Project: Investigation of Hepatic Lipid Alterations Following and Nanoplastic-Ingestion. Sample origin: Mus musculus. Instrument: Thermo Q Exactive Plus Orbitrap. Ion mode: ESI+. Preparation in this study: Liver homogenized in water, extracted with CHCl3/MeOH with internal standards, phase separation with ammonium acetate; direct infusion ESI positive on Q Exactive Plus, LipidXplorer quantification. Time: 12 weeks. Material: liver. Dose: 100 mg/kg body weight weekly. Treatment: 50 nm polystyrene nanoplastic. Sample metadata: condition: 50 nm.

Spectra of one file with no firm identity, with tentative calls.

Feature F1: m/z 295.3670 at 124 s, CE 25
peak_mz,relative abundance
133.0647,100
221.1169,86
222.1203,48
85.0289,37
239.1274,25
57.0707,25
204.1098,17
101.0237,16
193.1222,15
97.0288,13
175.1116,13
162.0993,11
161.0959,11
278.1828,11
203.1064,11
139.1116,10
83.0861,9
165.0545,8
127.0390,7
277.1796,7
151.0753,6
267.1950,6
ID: Small ions: 85.0289 C4H5O2+, 83.0861 C6H11+, 57.0707 C4H9+.

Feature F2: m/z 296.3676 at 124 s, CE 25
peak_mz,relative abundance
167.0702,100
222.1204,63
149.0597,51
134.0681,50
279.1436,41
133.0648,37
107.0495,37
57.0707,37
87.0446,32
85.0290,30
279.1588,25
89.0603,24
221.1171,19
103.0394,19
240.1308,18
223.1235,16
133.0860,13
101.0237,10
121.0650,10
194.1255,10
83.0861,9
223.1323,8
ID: Small ions: 89.0603 C4H9O2+, 87.0446 C4H7O2+, 85.0290 C4H5O2+, 83.0861 C6H11+, 57.0707 C4H9+.

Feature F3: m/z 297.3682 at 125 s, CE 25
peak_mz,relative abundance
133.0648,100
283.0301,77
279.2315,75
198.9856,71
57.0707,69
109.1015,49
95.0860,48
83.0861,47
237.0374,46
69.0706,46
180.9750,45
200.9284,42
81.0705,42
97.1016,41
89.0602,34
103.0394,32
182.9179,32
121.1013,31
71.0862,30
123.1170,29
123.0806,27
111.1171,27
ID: Small ions: 97.1016 C7H13+, 95.0860 C7H11+, 89.0602 C4H9O2+, 83.0861 C6H11+, 81.0705 C6H9+, 71.0862 C5H11+, 69.0706 C5H9+, 57.0707 C4H9+.

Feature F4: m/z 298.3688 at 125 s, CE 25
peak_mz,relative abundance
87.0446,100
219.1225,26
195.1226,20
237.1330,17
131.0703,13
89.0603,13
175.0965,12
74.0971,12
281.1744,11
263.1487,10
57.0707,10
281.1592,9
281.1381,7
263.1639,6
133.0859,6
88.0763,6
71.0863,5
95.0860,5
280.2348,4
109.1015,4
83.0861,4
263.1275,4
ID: Small ions: 89.0603 C4H9O2+, 88.0763 C4H10NO+, 87.0446 C4H7O2+, 74.0971 C4H12N+, 57.0707 C4H9+.

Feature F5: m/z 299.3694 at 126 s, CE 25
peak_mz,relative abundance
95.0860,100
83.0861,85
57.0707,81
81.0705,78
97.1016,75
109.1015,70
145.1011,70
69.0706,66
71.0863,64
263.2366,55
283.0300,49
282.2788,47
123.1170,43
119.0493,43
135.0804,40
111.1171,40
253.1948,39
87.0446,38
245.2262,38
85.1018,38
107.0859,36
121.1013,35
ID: Small ions: 97.1016 C7H13+, 95.0860 C7H11+, 87.0446 C4H7O2+, 85.1018 C6H13+, 83.0861 C6H11+, 81.0705 C6H9+, 71.0863 C5H11+, 69.0706 C5H9+, 57.0707 C4H9+.

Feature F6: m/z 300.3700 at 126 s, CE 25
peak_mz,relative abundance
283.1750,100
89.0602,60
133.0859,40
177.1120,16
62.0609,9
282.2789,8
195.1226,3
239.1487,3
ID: Small ions: 89.0602 C4H9O2+, 62.0609 C2H8NO+.

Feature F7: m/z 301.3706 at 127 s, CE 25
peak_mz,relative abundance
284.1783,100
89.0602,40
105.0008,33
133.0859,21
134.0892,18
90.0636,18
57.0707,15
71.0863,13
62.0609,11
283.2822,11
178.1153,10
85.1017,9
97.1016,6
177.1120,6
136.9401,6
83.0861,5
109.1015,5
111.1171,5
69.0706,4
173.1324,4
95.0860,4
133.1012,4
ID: Small ions: 97.1016 C7H13+, 89.0602 C4H9O2+, 85.1017 C6H13+, 83.0861 C6H11+, 71.0863 C5H11+, 62.0609 C2H8NO+, 57.0707 C4H9+.

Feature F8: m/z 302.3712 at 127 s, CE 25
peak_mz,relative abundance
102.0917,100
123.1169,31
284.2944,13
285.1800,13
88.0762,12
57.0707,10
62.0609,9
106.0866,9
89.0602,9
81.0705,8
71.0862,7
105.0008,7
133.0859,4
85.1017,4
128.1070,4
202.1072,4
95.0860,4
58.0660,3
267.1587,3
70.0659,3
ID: Small ions: 102.0917 C5H12NO+, 89.0602 C4H9O2+, 88.0762 C4H10NO+, 81.0705 C6H9+, 71.0862 C5H11+, 62.0609 C2H8NO+, 57.0707 C4H9+.

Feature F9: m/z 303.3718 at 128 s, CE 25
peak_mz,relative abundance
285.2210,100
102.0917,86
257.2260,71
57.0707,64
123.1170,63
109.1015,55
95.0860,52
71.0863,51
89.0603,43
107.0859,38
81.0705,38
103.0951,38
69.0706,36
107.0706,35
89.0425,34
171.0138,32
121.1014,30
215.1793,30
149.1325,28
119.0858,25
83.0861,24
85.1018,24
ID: Small ions: 102.0917 C5H12NO+, 95.0860 C7H11+, 89.0603 C4H9O2+, 85.1018 C6H13+, 83.0861 C6H11+, 81.0705 C6H9+, 71.0863 C5H11+, 69.0706 C5H9+, 57.0707 C4H9+.

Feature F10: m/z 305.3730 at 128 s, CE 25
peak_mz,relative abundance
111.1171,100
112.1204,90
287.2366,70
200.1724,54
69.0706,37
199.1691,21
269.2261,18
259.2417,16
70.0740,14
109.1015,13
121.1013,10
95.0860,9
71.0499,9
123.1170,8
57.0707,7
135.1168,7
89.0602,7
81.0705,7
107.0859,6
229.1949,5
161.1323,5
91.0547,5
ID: Small ions: 95.0860 C7H11+, 91.0547 C7H7+, 89.0602 C4H9O2+, 81.0705 C6H9+, 71.0499 C4H7O+, 69.0706 C5H9+, 57.0707 C4H9+.

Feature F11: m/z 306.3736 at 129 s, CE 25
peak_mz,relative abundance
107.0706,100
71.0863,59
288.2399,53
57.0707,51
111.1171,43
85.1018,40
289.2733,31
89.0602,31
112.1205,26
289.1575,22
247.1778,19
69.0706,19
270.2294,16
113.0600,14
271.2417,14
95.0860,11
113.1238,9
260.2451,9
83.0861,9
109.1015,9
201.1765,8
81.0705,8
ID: Small ions: 95.0860 C7H11+, 89.0602 C4H9O2+, 85.1018 C6H13+, 83.0861 C6H11+, 81.0705 C6H9+, 71.0863 C5H11+, 69.0706 C5H9+, 57.0707 C4H9+.

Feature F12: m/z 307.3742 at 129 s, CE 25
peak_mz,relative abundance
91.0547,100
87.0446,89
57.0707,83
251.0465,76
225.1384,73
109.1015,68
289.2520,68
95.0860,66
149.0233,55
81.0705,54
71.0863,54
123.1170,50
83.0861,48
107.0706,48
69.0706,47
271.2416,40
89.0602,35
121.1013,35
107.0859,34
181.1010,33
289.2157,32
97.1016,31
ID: Small ions: 107.0859 C8H11+, 107.0706 C4H11O3+, 97.1016 C7H13+, 95.0860 C7H11+, 91.0547 C7H7+, 89.0602 C4H9O2+, 87.0446 C4H7O2+, 83.0861 C6H11+, 81.0705 C6H9+, 71.0863 C5H11+, 69.0706 C5H9+, 57.0707 C4H9+.

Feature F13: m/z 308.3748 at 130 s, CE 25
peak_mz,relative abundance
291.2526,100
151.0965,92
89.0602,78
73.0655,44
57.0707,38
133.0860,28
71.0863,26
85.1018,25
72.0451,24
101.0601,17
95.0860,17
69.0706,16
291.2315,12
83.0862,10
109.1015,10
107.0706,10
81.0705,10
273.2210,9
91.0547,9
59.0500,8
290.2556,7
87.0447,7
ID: Small ions: 107.0706 C4H11O3+, 101.0601 C5H9O2+, 95.0860 C7H11+, 91.0547 C7H7+, 89.0602 C4H9O2+, 87.0447 C4H7O2+, 85.1018 C6H13+, 83.0862 C6H11+, 81.0705 C6H9+, 73.0655 C4H9O+, 72.0451 C3H6NO+, 71.0863 C5H11+, 69.0706 C5H9+, 59.0500 C3H7O+, 57.0707 C4H9+.

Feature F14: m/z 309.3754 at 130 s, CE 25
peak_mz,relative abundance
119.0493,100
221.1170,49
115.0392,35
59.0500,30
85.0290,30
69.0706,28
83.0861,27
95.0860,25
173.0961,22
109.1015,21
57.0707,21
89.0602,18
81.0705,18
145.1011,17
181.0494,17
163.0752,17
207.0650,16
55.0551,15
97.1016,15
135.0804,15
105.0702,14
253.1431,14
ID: Small ions: 109.1015 C8H13+, 105.0702 C8H9+, 97.1016 C7H13+, 95.0860 C7H11+, 89.0602 C4H9O2+, 85.0290 C4H5O2+, 83.0861 C6H11+, 81.0705 C6H9+, 69.0706 C5H9+, 59.0500 C3H7O+, 57.0707 C4H9+.

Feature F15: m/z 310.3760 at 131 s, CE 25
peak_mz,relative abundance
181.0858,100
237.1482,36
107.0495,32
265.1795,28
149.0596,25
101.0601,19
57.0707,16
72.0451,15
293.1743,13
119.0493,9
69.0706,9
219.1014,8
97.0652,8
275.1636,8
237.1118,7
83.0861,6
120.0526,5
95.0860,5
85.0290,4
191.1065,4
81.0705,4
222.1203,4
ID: Small ions: 107.0495 C7H7O+, 101.0601 C5H9O2+, 97.0652 C6H9O+, 95.0860 C7H11+, 83.0861 C6H11+, 72.0451 C3H6NO+, 69.0706 C5H9+, 57.0707 C4H9+.
